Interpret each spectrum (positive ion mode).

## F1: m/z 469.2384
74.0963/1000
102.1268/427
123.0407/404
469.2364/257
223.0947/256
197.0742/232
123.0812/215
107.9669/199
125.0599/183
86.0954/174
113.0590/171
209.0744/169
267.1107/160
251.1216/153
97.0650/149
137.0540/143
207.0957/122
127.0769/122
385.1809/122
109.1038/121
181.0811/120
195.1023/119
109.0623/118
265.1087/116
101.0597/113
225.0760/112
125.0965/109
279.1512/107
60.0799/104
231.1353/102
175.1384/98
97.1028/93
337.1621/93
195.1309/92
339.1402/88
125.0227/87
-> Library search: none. Formula: undetermined. Low-mass fragments fit 125.0965 C8H13O+, 125.0599 C7H9O2+, 123.0812 C8H11O+, 102.1268 C6H16N+, 97.0650 C6H9O+, 86.0954 C5H12N+, 74.0963 C4H12N+, 60.0799 C3H10N+. Eluted at 839 s.

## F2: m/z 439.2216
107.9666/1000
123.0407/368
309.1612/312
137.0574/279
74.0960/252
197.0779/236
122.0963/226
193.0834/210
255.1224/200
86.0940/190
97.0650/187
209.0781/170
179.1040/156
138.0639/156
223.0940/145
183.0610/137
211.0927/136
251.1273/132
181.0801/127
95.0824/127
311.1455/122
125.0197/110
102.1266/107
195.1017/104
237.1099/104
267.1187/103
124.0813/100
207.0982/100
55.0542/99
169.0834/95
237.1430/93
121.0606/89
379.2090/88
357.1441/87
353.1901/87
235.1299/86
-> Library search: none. Formula: undetermined. Low-mass fragments fit 122.0963 C8H12N+, 102.1266 C6H16N+, 97.0650 C6H9O+, 74.0960 C4H12N+, 55.0542 C4H7+. Eluted at 749 s.

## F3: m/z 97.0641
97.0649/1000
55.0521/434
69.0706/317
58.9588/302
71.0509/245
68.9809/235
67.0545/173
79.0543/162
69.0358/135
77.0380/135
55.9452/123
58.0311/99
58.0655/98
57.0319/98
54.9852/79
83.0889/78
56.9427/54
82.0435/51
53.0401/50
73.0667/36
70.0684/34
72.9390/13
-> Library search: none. Formula: undetermined. Losses from the precursor: H2O to 79.0543, C2H2O to 55.0521. Low-mass fragments fit 79.0543 C6H7+, 69.0706 C5H9+, 67.0545 C5H7+. Eluted at 832 s.

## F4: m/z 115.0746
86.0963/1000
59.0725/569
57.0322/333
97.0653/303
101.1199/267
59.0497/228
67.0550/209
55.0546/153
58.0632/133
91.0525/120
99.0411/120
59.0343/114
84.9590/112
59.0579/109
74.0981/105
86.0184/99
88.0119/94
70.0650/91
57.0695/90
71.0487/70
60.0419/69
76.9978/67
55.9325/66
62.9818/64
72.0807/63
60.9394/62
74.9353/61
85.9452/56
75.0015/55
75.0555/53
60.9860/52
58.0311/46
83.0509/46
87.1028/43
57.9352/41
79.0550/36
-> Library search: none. Formula: undetermined. Low-mass fragments fit 97.0653 C6H9O+, 75.0555 C2H7N2O+, 70.0650 C4H8N+, 67.0550 C5H7+, 59.0497 C3H7O+, 57.0695 C4H9+, 55.0546 C4H7+. Eluted at 767 s.

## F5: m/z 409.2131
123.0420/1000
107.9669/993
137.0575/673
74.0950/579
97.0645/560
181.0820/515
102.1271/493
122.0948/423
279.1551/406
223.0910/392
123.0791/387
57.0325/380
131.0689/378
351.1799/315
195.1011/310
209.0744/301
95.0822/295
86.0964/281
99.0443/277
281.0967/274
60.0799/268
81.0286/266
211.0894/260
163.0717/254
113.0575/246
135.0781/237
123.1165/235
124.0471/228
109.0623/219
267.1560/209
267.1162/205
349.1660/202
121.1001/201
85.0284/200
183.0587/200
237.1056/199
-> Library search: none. Formula: undetermined. Low-mass fragments fit 123.1165 C9H15+, 102.1271 C6H16N+, 99.0443 C5H7O2+, 86.0964 C5H12N+, 85.0284 C4H5O2+, 60.0799 C3H10N+, 57.0325 C3H5O+. Eluted at 772 s.

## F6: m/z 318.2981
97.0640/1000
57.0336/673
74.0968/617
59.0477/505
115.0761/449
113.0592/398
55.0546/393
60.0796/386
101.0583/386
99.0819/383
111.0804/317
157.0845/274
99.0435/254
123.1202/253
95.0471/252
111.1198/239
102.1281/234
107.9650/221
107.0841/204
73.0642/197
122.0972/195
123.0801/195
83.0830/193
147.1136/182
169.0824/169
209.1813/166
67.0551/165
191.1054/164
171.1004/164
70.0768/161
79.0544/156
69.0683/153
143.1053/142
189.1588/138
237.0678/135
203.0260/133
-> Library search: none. Formula: undetermined. Low-mass fragments fit 115.0761 C6H11O2+, 102.1281 C6H16N+, 79.0544 C6H7+, 74.0968 C4H12N+, 67.0551 C5H7+, 57.0336 C3H5O+, 55.0546 C4H7+. Eluted at 788 s.

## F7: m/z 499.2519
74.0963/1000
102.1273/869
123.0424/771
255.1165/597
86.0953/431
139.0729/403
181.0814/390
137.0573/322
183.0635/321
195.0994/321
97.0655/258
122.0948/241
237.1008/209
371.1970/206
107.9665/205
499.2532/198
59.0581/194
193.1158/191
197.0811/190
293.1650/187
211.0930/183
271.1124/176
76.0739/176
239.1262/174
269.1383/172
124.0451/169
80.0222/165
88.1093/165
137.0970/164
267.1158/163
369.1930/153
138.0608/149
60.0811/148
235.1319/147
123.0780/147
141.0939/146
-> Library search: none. Formula: undetermined. Low-mass fragments fit 102.1273 C6H16N+, 97.0655 C6H9O+, 86.0953 C5H12N+, 74.0963 C4H12N+, 60.0811 C3H10N+. Eluted at 782 s.

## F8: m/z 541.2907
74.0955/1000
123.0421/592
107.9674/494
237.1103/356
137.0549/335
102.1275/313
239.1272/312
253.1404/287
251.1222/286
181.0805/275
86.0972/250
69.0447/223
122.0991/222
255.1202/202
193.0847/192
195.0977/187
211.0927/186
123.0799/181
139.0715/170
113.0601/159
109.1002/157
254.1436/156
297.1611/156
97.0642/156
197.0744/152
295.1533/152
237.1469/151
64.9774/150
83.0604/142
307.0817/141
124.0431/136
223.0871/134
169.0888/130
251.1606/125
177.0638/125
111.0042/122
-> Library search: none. Formula: undetermined. Low-mass fragments fit 113.0601 C6H9O2+, 109.1002 C8H13+, 102.1275 C6H16N+, 86.0972 C5H12N+, 83.0604 C4H7N2+, 74.0955 C4H12N+, 69.0447 C3H5N2+. Eluted at 826 s.

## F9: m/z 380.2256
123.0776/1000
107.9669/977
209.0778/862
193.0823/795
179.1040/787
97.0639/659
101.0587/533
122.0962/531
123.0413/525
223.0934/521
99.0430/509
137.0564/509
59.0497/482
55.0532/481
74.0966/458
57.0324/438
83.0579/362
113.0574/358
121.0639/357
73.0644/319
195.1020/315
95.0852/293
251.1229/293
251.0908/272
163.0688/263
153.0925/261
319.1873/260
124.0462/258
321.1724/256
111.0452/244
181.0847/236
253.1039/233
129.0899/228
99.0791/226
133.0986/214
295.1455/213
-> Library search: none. Formula: undetermined. Low-mass fragments fit 122.0962 C8H12N+, 95.0852 C7H11+, 74.0966 C4H12N+, 59.0497 C3H7O+, 57.0324 C3H5O+, 55.0532 C4H7+. Eluted at 738 s.

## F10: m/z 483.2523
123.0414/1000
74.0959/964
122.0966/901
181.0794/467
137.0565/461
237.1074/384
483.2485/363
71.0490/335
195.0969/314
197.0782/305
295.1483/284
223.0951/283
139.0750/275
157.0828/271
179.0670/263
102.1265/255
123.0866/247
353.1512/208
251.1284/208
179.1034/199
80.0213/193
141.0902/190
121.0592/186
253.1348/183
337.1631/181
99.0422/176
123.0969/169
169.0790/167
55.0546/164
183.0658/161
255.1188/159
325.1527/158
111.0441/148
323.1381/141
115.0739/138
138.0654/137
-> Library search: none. Formula: undetermined. Low-mass fragments fit 138.0654 C6H8N3O+, 122.0966 C8H12N+, 74.0959 C4H12N+, 55.0546 C4H7+. Eluted at 767 s.

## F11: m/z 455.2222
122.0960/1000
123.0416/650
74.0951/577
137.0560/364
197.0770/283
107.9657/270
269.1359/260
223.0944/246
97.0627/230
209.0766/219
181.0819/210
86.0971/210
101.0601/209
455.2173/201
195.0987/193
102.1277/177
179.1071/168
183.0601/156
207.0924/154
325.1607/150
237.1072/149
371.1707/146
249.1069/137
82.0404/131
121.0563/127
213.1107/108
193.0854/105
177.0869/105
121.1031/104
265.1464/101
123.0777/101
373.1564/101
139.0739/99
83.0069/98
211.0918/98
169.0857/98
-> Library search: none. Formula: undetermined. Low-mass fragments fit 122.0960 C8H12N+, 102.1277 C6H16N+, 101.0601 C5H9O2+, 86.0971 C5H12N+. Eluted at 744 s.

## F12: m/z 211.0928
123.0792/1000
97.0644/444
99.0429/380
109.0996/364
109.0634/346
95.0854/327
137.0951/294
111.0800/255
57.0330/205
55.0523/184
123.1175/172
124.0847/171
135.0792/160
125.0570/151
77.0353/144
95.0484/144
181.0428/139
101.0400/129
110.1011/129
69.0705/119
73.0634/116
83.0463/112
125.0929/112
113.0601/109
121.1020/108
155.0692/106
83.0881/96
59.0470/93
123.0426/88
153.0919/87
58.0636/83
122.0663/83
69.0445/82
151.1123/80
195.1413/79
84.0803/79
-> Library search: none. Formula: undetermined. Low-mass fragments fit 121.1020 C9H13+, 113.0601 C6H9O2+, 95.0854 C7H11+, 69.0705 C5H9+, 57.0330 C3H5O+. Eluted at 838 s.

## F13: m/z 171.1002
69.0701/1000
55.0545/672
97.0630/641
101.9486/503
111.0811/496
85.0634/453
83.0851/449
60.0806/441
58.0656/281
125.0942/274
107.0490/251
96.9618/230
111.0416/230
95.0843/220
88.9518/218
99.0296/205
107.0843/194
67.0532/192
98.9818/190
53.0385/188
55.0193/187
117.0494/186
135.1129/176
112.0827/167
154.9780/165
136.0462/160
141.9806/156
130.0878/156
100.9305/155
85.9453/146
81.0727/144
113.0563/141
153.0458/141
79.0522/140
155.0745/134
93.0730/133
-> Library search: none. Formula: undetermined. Losses from the precursor: CH2O2 to 125.0942, CH2O2 + H2O to 107.0843. Low-mass fragments fit 83.0851 C6H11+, 69.0701 C5H9+, 60.0806 C3H10N+, 55.0545 C4H7+, 53.0385 C4H5+. Eluted at 784 s.

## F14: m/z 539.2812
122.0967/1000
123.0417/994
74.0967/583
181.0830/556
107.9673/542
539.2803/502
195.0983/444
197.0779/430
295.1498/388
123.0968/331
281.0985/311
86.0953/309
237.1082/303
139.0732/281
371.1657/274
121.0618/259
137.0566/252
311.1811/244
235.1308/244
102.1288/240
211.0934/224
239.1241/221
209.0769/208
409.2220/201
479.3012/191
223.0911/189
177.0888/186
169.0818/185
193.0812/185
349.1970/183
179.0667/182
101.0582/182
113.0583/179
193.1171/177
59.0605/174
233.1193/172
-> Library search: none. Formula: undetermined. Low-mass fragments fit 122.0967 C8H12N+, 86.0953 C5H12N+, 74.0967 C4H12N+, 59.0605 C2H7N2+. Eluted at 814 s.

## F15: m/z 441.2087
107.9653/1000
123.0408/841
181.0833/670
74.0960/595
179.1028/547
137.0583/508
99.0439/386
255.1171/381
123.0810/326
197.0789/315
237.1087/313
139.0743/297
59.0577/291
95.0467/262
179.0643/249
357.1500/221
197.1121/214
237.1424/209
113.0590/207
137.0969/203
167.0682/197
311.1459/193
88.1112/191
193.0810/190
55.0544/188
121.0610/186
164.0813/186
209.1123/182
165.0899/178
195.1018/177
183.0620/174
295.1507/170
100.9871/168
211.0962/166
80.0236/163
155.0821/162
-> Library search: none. Formula: undetermined. Losses from the precursor: C6H10O4 to 295.1507. Low-mass fragments fit 137.0969 C9H13O+, 123.0810 C8H11O+, 88.1112 C5H14N+, 80.0236 C3H2N3+, 74.0960 C4H12N+, 55.0544 C4H7+. Eluted at 780 s.

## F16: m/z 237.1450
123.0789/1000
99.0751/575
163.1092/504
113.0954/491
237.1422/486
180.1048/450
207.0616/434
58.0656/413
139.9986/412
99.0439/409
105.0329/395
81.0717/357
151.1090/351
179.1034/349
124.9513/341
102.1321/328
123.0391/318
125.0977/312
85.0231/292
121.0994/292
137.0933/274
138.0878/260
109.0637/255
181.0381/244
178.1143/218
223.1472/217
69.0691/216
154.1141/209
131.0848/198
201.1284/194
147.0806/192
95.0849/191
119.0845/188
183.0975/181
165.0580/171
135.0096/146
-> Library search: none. Formula: undetermined. Low-mass fragments fit 95.0849 C7H11+, 69.0691 C5H9+, 58.0656 C3H8N+. Eluted at 764 s.

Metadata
Species named by the depositors: Homo sapiens
Instrument: 6545 Q-TOF LC/MS
Project: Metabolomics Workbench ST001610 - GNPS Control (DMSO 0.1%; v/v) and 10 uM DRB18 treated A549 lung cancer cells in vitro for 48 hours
